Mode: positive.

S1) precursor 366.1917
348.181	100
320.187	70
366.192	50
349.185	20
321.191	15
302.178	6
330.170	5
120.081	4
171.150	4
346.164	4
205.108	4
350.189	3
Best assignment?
Tentative composition C19H28NO6+. (p = 0.61). RT 199 s.
Candidates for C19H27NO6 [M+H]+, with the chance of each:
- Harzianic acid, CCCC=CC=CC(O)=C1C(=O)C(CC(O)(C(=O)O)C(C)C)N(C)C1=O, p=44%
- something else, p=56%

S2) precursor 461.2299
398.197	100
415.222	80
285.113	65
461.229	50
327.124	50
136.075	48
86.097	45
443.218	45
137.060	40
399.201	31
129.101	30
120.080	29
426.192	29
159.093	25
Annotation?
Losses from the precursor: H2O to 443.218, H2O + NH3 to 426.192. Fragments with one fitting formula: 137.060 C8H9O2+, 120.080 C8H10N+, 86.097 C5H12N+. Often a marker: 120.080 (phenylalanine immonium), 86.097 (leucine or isoleucine immonium); isomers are possible. RT 200 s.

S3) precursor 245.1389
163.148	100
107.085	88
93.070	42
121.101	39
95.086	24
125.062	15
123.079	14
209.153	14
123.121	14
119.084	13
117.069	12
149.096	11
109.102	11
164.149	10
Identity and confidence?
Tentative composition C12H21O5+. Another ion of the same compound would help confirm this. (p = 0.88). RT 204 s.

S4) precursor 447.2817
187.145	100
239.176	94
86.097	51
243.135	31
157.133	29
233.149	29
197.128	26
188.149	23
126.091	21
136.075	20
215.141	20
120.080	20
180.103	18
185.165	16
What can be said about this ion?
Ranked ion formulas (unconfirmed): C20H39N4O7+, score 0.08. Fragments with one fitting formula: 120.080 C8H10N+, 86.097 C5H12N+. Often a marker: 120.080 (phenylalanine immonium), 86.097 (leucine or isoleucine immonium); isomers are possible. RT 204 s.

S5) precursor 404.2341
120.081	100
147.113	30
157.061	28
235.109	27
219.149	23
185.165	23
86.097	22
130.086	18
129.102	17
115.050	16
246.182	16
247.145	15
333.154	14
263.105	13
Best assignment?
Fragments with one fitting formula: 147.113 C6H15N2O2+, 130.086 C6H12NO2+, 129.102 C6H13N2O+, 120.081 C8H10N+, 115.050 C4H7N2O2+, 86.097 C5H12N+. Often a marker: 120.081 (phenylalanine immonium), 86.097 (leucine or isoleucine immonium); isomers are possible. RT 205 s.

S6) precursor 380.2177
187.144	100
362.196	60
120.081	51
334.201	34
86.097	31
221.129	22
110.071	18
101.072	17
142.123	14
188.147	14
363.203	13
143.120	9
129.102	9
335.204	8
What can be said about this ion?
[M+H]+ of C19H29N3O5; a weak lead is Thr-Leu-Phe, CC(C)CC(NC(=O)C(N)C(C)O)C(=O)NC(Cc1ccccc1)C(=O)O or something close to it. Likely class: Polypeptides. (p = 0.52). RT 207 s.
Candidates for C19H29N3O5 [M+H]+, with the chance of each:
- Thr-Leu-Phe, CC(C)CC(NC(=O)C(N)C(C)O)C(=O)NC(Cc1ccccc1)C(=O)O, p=9%
- Thr-Phe-Leu, CC(C)CC(NC(=O)C(Cc1ccccc1)NC(=O)C(N)C(C)O)C(=O)O, p=6%
- Thr-Phe-Ile, CCC(C)C(NC(=O)C(Cc1ccccc1)NC(=O)C(N)C(C)O)C(=O)O, p=4%
- Thr-Ile-Phe, CCC(C)C(NC(=O)C(N)C(C)O)C(=O)NC(Cc1ccccc1)C(=O)O, p=4%
- something else, p=77%

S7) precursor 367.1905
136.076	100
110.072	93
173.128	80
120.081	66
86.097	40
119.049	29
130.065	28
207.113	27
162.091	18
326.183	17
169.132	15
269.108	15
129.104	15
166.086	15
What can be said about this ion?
Fragments with one fitting formula: 136.076 C8H10NO+, 130.065 C9H8N+, 120.081 C8H10N+, 86.097 C5H12N+. Often a marker: 136.076 (tyrosine immonium), 130.065 (indole methylene), 120.081 (phenylalanine immonium); isomers are possible. RT 207 s.

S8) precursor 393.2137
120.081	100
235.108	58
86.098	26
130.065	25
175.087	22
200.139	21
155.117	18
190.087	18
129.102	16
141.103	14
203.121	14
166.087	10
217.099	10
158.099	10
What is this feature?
[M+H]+ of C19H28N4O5; a weak lead is Leu-Asn-Phe, CC(C)CC(N)C(=O)NC(CC(N)=O)C(=O)NC(Cc1ccccc1)C(=O)O or something close to it. (p = 0.52). RT 209 s.

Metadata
Organism or sample type: Mus musculus
Acquired on: maXis
Preparation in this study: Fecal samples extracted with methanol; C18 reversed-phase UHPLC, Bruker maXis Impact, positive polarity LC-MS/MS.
Sample: material: feces; method: C18 RP-UHPLC, positive mode, maXis Impact; extract: methanol
Title: SEED Mouse Fecal
